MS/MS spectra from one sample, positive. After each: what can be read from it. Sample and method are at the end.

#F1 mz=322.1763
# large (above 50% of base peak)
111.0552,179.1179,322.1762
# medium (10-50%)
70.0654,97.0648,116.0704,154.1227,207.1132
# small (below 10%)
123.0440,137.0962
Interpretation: Ranked ion formulas (unconfirmed): C16H24N3O4+, score 0.71. If right, neutral C16H23N3O4, [M+H]+. Under C16H24N3O4+: fragment formulas: 207.1132 C11H15N2O2+, 179.1179 C10H15N2O+, 154.1227 C9H16NO+, 137.0962 C9H13O+, 123.0440 C7H7O2+, 116.0704 C5H10NO2+, 111.0552 C5H7N2O+, 97.0648 C6H9O+, 70.0654 C4H8N+. RT = 188 s

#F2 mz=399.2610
# large (above 50% of base peak)
168.1020 [C9H14NO2+],399.2626 [precursor]
# medium (10-50%)
107.0490 [C7H7O+],108.0808 [C7H10N+],150.0913 [C9H12NO+],274.1438 [C16H20NO3+],275.1764,293.1862 [C16H25N2O3+],381.0648
# small (below 10%)
70.0656 [C4H8N+]
Interpretation: Ion C22H36N2NaO3+, likely [M+Na]+ of C22H36N2O3; structure open. Another ion of the same compound would help confirm this. (p = 0.88). RT = 224 s

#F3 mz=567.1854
# large (above 50% of base peak)
301.1070 [C17H17O5+],325.1071 [C19H17O5+]
# medium (10-50%)
161.0600 [C10H9O2+],180.1021,203.0703 [C12H11O3+],259.0966 [C15H15O4+],283.0965 [C17H15O4+],326.1165
# small (below 10%)
86.0968,221.0807 [C12H13O4+]
Interpretation: Tentative composition C30H31O11+. (p = 0.65). RT = 214 s

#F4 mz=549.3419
# large (above 50% of base peak)
300.1833 [C18H24N2O2+•]
# medium (10-50%)
299.1755 [C18H23N2O2+],424.2601 [C25H34N3O3+],425.2673,549.3429 [precursor]
# small (below 10%)
227.1541,285.1602,301.1909 [C18H25N2O2+],426.2742
Interpretation: Ion C32H45N4O4+, likely [M+H]+ of C32H44N4O4; structure open. Class: Tetrapyrroles and derivatives. This scan alone may not settle the call. (p = 0.83). RT = 224 s

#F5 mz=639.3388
# large (above 50% of base peak)
345.1808 [C19H25N2O4+]
# medium (10-50%)
86.0966 [C5H12N+],166.0870 [C9H12NO2+],180.1018 [C10H14NO2+],470.2651 [C26H36N3O5+],514.2538 [C27H36N3O7+],639.3401 [precursor]
# small (below 10%)
72.0811 [C4H10N+],126.0915 [C7H12NO+],205.0477
Interpretation: Ion C34H47N4O8+, likely [M+H]+ of C34H46N4O8; structure open. Class: Tetrapyrroles and derivatives. (p = 0.85). RT = 193 s

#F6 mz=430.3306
# large (above 50% of base peak)
430.3317 [precursor]
# medium (10-50%)
128.0705 [C6H10NO2+],389.1932
# small (below 10%)
81.0336 [C5H5O+],83.0856 [C6H11+],84.0812 [C5H10N+],86.0964 [C5H12N+],168.1017 [C9H14NO2+],180.1021 [C10H14NO2+],201.1531
Interpretation: Tentative composition C27H44NO3+. (p = 0.58). RT = 208 s

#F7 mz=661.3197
# large (above 50% of base peak)
202.0836 [C10H13NNaO2+],357.1422 [C17H22N2NaO5+]
# medium (10-50%)
148.0732 [C7H11NNaO+],180.1016 [C10H14NO2+],315.1679 [C16H24N2NaO3+],327.1679 [C17H24N2NaO3+],369.1429 [C18H22N2NaO5+]
# small (below 10%)
144.1223,190.0470 [C8H9NNaO3+],190.0842 [C9H13NNaO2+]
Interpretation: Ion C34H46N4NaO8+, likely [M+Na]+ of C34H46N4O8; structure open. (p = 0.70). RT = 232 s

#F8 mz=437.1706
# large (above 50% of base peak)
72.0811 [C4H10N+],378.0973 [C21H16NO6+],420.1441 [C24H22NO6+],437.1704 [precursor]
# medium (10-50%)
70.0655 [C4H8N+],86.0965 [C5H12N+],89.0599,120.0807 [C8H10N+]
# small (below 10%)
84.0806 [C5H10N+],366.0988 [C20H16NO6+]
Interpretation: Tentative composition C24H25N2O6+. (p = 0.82). RT = 185 s

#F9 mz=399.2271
# large (above 50% of base peak)
168.1019 [C9H14NO2+]
# medium (10-50%)
107.0491 [C7H7O+],108.0807 [C7H10N+],150.0913 [C9H12NO+],274.1435 [C16H20NO3+],275.1758 [C16H23N2O2+],293.1861 [C16H25N2O3+]
# small (below 10%)
83.0856,126.0913 [C7H12NO+],381.0651
Interpretation: Ion C23H31N2O4+, likely [M+H]+ of C23H30N2O4; structure open. (p = 0.85). RT = 227 s

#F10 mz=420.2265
# large (above 50% of base peak)
295.1442 [C18H19N2O2+]
# medium (10-50%)
83.0856 [C6H11+],420.2282 [precursor]
# small (below 10%)
55.0548 [C4H7+],126.0912 [C7H12NO+],177.8603,180.1015 [C10H14NO2+],205.0505,371.3542
Interpretation: Tentative composition C25H30N3O3+. (p = 0.71). RT = 217 s

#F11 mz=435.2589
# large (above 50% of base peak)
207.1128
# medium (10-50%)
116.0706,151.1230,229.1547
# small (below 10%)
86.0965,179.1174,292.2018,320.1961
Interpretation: Ranked ion formulas (unconfirmed): C22H35N4O5+, score 0.11. Fragments with one fitting formula: 151.1230 C9H15N2+, 116.0706 C5H10NO2+, 86.0965 C5H12N+. RT = 225 s

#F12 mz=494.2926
# large (above 50% of base peak)
414.3365 [C27H44NO2+]
# medium (10-50%)
396.3275 [C27H42NO+],494.2969 [precursor]
# small (below 10%)
70.0654 [C4H8N+],86.0965 [C5H12N+],152.0694,180.1021 [C10H14NO2+],397.7595,414.2867
Interpretation: Tentative composition C27H44NO5S+. (p = 0.74). RT = 209 s

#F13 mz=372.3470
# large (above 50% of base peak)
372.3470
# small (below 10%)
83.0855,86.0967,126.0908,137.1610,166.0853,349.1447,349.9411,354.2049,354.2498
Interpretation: Tentative composition C22H46NO3+. RT = 221 s

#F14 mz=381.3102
# large (above 50% of base peak)
72.0811 [C4H10N+],89.1074 [C4H13N2+],177.0547 [C10H9O3+]
# medium (10-50%)
67.0546 [C5H7+],81.0699 [C6H9+],83.0858 [C6H11+],229.1958,346.2744 [C22H36NO2+],363.3007 [C22H39N2O2+],381.3127 [precursor]
Interpretation: Ion C22H41N2O3+, likely [M+H]+ of C22H40N2O3; structure open. (p = 0.78). RT = 217 s.
Ranked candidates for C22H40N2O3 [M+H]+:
- CCCCCC(O)C=CC1CCC(=O)C1CCCCC(=O)NCCCCN (in silico): 11%
- none of these: 89%

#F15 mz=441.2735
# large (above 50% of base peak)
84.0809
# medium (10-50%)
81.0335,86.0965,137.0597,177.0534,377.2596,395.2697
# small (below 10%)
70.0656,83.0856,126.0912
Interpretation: Ranked ion formulas (unconfirmed): C26H37N2O4+, score 0.65. If right, neutral C26H36N2O4, [M+H]+. Under C26H37N2O4+: assigned ions: 395.2697 C25H35N2O2+, 377.2596 C25H33N2O+, 137.0597 C8H9O2+, 126.0912 C7H12NO+, 86.0965 C5H12N+, 84.0809 C5H10N+, 83.0856 C6H11+, 81.0335 C5H5O+, 70.0656 C4H8N+. RT = 201 s

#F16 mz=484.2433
# large (above 50% of base peak)
359.1604 [C19H23N2O5+]
# medium (10-50%)
83.0857 [C6H11+],152.0704 [C8H10NO2+],180.1016 [C10H14NO2+],331.1653 [C18H23N2O4+]
# small (below 10%)
126.0914 [C7H12NO+],271.1425,299.1368,437.5097,444.4001
Interpretation: Tentative composition C26H34N3O6+. (p = 0.74). RT = 215 s

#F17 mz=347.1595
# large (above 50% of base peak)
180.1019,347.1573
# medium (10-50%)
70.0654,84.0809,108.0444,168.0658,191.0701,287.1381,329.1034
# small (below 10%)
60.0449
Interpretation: Ranked ion formulas (unconfirmed): C18H23N2O5+, score 0.73. If right, neutral C18H22N2O5, [M+H]+. Under C18H23N2O5+: main product ions: 287.1381 C16H19N2O3+, 191.0701 C11H11O3+, 180.1019 C10H14NO2+, 168.0658 C8H10NO3+, 108.0444 C6H6NO+, 84.0809 C5H10N+, 70.0654 C4H8N+, 60.0449 C2H6NO+. Precursor loses C2H4O2 to 287.1381. RT = 200 s

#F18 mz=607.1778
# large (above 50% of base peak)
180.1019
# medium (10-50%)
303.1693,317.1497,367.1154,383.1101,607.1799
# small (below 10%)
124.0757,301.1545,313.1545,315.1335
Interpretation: Fragments with one fitting formula: 124.0757 C7H10NO+. RT = 214 s

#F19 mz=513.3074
# large (above 50% of base peak)
388.2233 [C21H30N3O4+],513.3071 [precursor]
# medium (10-50%)
180.1021 [C10H14NO2+],343.2014 [C20H27N2O3+]
# small (below 10%)
55.0547 [C4H7+],83.0856 [C6H11+],126.0914 [C7H12NO+],160.1119,259.1453,325.1906 [C20H25N2O2+]
Interpretation: Ion C28H41N4O5+, likely [M+H]+ of C28H40N4O5; structure open. (p = 0.71). RT = 236 s

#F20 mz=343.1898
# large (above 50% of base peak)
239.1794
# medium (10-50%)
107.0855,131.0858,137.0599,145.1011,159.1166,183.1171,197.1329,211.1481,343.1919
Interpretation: Precursor loses C5H8O4 to 211.1481, C6H10O4 to 197.1329. Fragments with one fitting formula: 159.1166 C12H15+, 145.1011 C11H13+, 131.0858 C10H11+, 107.0855 C8H11+. RT = 200 s

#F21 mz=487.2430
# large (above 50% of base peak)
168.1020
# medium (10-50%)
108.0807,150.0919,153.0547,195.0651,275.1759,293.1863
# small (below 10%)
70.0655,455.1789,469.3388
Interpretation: Ranked ion formulas (unconfirmed): C26H35N2O7+, score 0.18. Fragments with one fitting formula: 153.0547 C8H9O3+, 150.0919 C9H12NO+, 108.0807 C7H10N+. RT = 210 s

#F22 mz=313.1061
# large (above 50% of base peak)
107.0491 [C7H7O+],277.0859 [C18H13O3+],295.0962 [C18H15O4+]
# medium (10-50%)
231.0804 [C17H11O+],249.0911 [C17H13O2+],259.0751 [C18H11O2+],313.1070 [precursor]
# small (below 10%)
151.0388 [C8H7O3+],221.0958 [C16H13O+],271.0968 [C16H15O4+]
Interpretation: Ion C18H17O5+, likely [M+H]+ of C18H16O5; structure open. (p = 0.85). RT = 194 s

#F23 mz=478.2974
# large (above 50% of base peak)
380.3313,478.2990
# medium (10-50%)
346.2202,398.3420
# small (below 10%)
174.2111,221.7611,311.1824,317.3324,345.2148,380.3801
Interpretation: Ranked ion formulas (unconfirmed): C27H44NO4S+, score 0.12. Precursor loses SO3 to 398.3420. RT = 221 s

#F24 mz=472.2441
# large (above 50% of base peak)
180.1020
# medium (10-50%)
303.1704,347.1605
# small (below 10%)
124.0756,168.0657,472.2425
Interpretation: Ranked ion formulas (unconfirmed): C25H34N3O6+, score 0.58. If right, neutral C25H33N3O6, [M+H]+. Under C25H34N3O6+: main product ions: 347.1605 C18H23N2O5+, 303.1704 C17H23N2O3+, 180.1020 C10H14NO2+, 168.0657 C8H10NO3+, 124.0756 C7H10NO+. RT = 201 s

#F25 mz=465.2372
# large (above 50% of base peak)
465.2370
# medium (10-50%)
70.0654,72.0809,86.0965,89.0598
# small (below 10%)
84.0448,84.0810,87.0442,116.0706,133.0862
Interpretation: Fragments with one fitting formula: 133.0862 C6H13O3+, 116.0706 C5H10NO2+, 89.0598 C4H9O2+, 87.0442 C4H7O2+, 86.0965 C5H12N+, 84.0810 C5H10N+, 84.0448 C4H6NO+, 72.0809 C4H10N+, 70.0654 C4H8N+. RT = 182 s

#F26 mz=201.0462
# large (above 50% of base peak)
166.0777 [C13H10+•],201.0464 [precursor]
# medium (10-50%)
165.0699 [C13H9+]
# small (below 10%)
183.0804,193.0755
Interpretation: Tentatively 4-Chlorobenzhydrol, OC(c1ccccc1)c1ccc(Cl)cc1 (C13H11ClO, [M+H-H2O]+). (p = 0.56). RT = 224 s.
Ranked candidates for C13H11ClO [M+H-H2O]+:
- 4-Chlorobenzhydrol, OC(c1ccccc1)c1ccc(Cl)cc1: 56%
- none of these: 44%

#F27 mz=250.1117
# large (above 50% of base peak)
182.0495 [C6H8N5S+],250.1122 [precursor]
# medium (10-50%)
69.0702 [C5H9+],194.0496 [C7H8N5S+]
# small (below 10%)
134.0463,156.0114,165.0228
Interpretation: Tentatively N-(3-methylbut-2-enyl)-2-methylsulfanyl-7H-purin-6-amine, CSc1nc(NCC=C(C)C)c2[nH]cnc2n1 (C11H15N5S, [M+H]+). (p = 0.62). RT = 223 s.
Ranked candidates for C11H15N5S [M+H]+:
- N-(3-methylbut-2-enyl)-2-methylsulfanyl-7H-purin-6-amine, CSc1nc(NCC=C(C)C)c2[nH]cnc2n1: 62%
- none of these: 38%

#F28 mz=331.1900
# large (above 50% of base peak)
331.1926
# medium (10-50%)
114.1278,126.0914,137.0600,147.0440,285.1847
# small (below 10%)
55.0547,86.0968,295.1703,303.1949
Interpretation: Precursor loses CO to 303.1949, 2 H2O to 295.1703, CH2O2 to 285.1847. Fragments with one fitting formula: 137.0600 C8H9O2+, 126.0914 C7H12NO+, 114.1278 C7H16N+, 86.0968 C5H12N+, 55.0547 C4H7+. RT = 210 s

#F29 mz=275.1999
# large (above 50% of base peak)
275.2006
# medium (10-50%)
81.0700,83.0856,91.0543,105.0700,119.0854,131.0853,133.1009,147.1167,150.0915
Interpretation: Fragments with one fitting formula: 147.1167 C11H15+, 133.1009 C10H13+, 131.0853 C10H11+, 119.0854 C9H11+, 105.0700 C8H9+, 91.0543 C7H7+, 83.0856 C6H11+, 81.0700 C6H9+. RT = 226 s

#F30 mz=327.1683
# large (above 50% of base peak)
202.0838 [C10H13NNaO2+]
# medium (10-50%)
148.0733 [C7H11NNaO+]
# small (below 10%)
86.0965,151.0388,168.1027,182.1179,184.0731 [C10H11NNaO+],253.1556,283.1798,327.1681 [precursor]
Interpretation: Tentative composition C17H24N2NaO3+. (p = 0.69). RT = 197 s

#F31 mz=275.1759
# large (above 50% of base peak)
150.0912 [C9H12NO+]
# medium (10-50%)
108.0808 [C7H10N+],126.0914 [C7H12NO+],275.1747 [precursor]
# small (below 10%)
55.0548 [C4H7+],105.0698 [C8H9+],107.0858 [C8H11+],147.1170 [C11H15+],215.0694,233.1652 [C14H21N2O+]
Interpretation: Ion C16H23N2O2+, likely [M+H]+ of C16H22N2O2; structure open. (p = 0.71). RT = 197 s

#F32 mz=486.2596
# large (above 50% of base peak)
180.1018 [C10H14NO2+],194.0811 [C10H12NO3+]
# medium (10-50%)
152.0703 [C8H10NO2+],166.0869 [C9H12NO2+],168.1022 [C9H14NO2+],293.1857 [C16H25N2O3+]
# small (below 10%)
126.0917 [C7H12NO+],150.0913 [C9H12NO+],305.1855 [C17H25N2O3+],486.2663
Interpretation: Ion C26H36N3O6+, likely [M+H]+ of C26H35N3O6; structure open. (p = 0.81). RT = 223 s.
Ranked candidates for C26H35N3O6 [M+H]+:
- CCC1C(=O)NC(Cc2[nH]c(Cc3[nH]c(C=O)c(C)c3CCC(=O)O)c(CCC(=O)O)c2C)C1C (in silico): 12%
- none of these: 88%

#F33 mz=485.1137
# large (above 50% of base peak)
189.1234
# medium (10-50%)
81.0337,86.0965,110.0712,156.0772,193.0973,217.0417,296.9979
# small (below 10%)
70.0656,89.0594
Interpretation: Fragments with one fitting formula: 110.0712 C5H8N3+, 89.0594 C4H9O2+, 86.0965 C5H12N+, 81.0337 C5H5O+, 70.0656 C4H8N+. RT = 193 s

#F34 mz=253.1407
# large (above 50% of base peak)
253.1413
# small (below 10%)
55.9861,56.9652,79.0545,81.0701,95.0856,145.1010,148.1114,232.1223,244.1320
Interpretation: Tentative composition C12H22NaO4+. Another ion of the same compound would help confirm this. RT = 233 s

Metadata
Source: Homo sapiens
Acquired on: Q Exactive
Clinical group: rheumatoid arthritis
Time: 14 days before diet
Material: feces
Treatment: Rox diet
Dataset: Pilot Data - Human Rheumatoid arthritis
